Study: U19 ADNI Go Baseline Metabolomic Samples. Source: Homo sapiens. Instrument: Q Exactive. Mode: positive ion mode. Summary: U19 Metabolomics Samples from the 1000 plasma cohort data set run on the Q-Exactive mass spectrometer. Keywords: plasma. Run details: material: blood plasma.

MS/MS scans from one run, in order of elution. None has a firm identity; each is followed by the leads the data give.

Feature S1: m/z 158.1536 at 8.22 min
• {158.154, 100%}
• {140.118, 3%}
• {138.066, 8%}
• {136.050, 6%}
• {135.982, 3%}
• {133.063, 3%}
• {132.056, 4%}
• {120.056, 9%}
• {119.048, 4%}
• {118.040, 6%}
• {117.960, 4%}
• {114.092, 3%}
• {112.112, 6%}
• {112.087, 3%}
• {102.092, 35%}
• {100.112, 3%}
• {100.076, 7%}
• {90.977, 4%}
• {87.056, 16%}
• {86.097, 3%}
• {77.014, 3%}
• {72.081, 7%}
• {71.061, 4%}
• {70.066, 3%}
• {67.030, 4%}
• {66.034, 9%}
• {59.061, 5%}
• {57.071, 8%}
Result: Likely formula C9H19NO ([M+H]+, ion C9H20NO+).

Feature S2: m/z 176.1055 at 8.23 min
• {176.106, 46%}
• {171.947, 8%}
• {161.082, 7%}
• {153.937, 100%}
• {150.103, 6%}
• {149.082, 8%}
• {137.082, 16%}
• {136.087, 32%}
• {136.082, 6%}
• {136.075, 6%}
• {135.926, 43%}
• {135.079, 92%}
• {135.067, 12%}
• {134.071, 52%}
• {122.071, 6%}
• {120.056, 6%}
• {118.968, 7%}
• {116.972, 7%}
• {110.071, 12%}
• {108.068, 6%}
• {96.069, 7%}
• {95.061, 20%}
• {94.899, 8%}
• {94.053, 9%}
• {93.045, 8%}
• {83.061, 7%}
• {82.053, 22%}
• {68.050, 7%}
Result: Small ions: 161.082 C8H9N4+, 149.082 C7H9N4+, 137.082 C6H9N4+, 136.087 C7H10N3+, 135.067 C6H7N4+, 134.071 C7H8N3+, 122.071 C6H8N3+, 120.056 C6H6N3+, 110.071 C5H8N3+.

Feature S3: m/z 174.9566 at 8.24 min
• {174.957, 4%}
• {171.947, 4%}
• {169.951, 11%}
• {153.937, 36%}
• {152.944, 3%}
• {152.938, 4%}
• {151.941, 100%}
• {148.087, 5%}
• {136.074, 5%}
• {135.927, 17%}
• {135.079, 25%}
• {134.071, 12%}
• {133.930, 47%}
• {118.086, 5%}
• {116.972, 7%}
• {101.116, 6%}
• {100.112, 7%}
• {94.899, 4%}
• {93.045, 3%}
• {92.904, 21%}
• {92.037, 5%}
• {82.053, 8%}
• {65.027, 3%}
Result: Reads as inorganic or metal-containing ion. A better scan would help confirm this.

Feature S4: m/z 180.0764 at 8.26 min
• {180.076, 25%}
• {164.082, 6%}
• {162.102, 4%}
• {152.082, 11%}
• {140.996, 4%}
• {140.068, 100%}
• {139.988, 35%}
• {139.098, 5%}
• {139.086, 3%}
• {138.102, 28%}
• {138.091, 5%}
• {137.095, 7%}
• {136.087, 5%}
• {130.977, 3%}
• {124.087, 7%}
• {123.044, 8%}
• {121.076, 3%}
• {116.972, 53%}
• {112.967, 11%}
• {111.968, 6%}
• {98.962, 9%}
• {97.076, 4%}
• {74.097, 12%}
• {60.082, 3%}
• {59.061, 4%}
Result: Tentative composition C8H10N3O2+. This ion alone may not settle the call. Much of the strong signal is not assigned to this ion.

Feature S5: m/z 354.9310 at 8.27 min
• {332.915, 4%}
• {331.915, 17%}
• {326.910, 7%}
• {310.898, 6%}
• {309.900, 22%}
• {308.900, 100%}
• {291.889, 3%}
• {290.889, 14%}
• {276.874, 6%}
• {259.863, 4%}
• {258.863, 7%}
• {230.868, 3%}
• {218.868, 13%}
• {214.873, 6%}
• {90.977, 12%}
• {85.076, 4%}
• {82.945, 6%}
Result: Reads as inorganic or metal-containing ion.

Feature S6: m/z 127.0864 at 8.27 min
• {127.087, 100%} C6H11N2O+ (precursor)
• {111.092, 10%}
• {111.055, 5%} C5H7N2O+ (loss of CH4)
• {110.071, 4%}
• {110.060, 6%} C6H8NO+ (loss of NH3)
• {109.076, 13%} C6H9N2+ (loss of H2O)
• {99.092, 4%} C5H11N2+ (loss of CO)
• {87.092, 7%}
• {87.056, 5%} C3H7N2O+ (loss of C3H4)
• {86.097, 22%}
• {86.072, 3%}
• {86.060, 10%} C4H8NO+ (loss of C2H3N)
• {85.076, 35%} C4H9N2+ (loss of C2H2O)
• {85.048, 4%}
• {85.040, 8%} C3H5N2O+ (loss of C3H6)
• {84.081, 6%} C5H10N+ (loss of HNCO)
• {84.056, 4%}
• {84.045, 3%} C4H6NO+ (loss of C2H5N)
• {83.061, 4%} C4H7N2+ (loss of C2H4O)
• {82.066, 4%} C5H8N+ (loss of CH3NO)
• {70.066, 20%} C4H8N+ (loss of C2H3NO)
• {69.070, 3%}
• {69.034, 21%} C4H5O+ (loss of C2H6N2)
• {68.050, 9%} C4H6N+ (loss of C2H5NO)
• {60.045, 6%} C2H6NO+ (loss of C4H5N)
• {59.061, 73%} C2H7N2+ (loss of C4H4O)
• {58.066, 5%} C3H8N+ (loss of C3H3NO)
Result: Likely formula C6H10N2O ([M+H]+, ion C6H11N2O+).

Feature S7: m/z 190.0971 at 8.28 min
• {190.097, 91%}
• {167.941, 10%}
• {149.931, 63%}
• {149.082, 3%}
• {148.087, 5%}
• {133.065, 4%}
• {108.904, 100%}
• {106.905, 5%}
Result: Reads as inorganic or metal-containing ion. A better scan would help confirm this.

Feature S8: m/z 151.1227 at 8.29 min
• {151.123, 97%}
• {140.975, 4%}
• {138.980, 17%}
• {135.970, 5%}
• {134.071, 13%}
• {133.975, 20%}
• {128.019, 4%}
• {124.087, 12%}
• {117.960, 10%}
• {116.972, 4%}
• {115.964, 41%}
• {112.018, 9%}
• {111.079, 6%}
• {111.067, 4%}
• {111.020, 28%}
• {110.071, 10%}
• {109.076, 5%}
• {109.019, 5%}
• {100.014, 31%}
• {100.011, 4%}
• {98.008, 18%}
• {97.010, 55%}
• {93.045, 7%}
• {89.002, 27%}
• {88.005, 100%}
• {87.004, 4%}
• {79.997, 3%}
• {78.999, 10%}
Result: Small ions: 109.076 C6H9N2+, 93.045 C5H5N2+.
